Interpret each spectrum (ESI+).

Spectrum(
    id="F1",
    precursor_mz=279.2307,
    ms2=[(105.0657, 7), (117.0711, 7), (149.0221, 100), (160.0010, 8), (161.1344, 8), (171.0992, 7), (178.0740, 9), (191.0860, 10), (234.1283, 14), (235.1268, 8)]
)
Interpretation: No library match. No confident formula. RT = 11.3 min

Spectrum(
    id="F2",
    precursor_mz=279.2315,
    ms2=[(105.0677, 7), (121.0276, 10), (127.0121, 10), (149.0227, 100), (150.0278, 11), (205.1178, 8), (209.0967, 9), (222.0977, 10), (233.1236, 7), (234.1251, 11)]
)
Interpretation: Best ion formula, uncertain: C18H31O2+. Much of the strong signal is not assigned to this ion. RT = 11.4 min

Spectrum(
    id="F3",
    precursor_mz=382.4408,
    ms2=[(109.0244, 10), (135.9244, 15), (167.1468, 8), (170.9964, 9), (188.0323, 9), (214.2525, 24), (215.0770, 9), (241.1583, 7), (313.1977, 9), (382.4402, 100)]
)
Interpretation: Tentatively Didodecyl-dimethylammonium, CCCCCCCCCCCC[N+](C)(C)CCCCCCCCCCCC or a related isomer (C26H56N, [M]+). RT = 12.1 min

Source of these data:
Organism: Homo sapiens
Instrument: maXis
Preparation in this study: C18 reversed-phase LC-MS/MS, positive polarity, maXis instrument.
This injection: clinical group: inflammatory bowel disease; material: stool; method: C18 LC-MS/MS, positive mode, maXis
Dataset: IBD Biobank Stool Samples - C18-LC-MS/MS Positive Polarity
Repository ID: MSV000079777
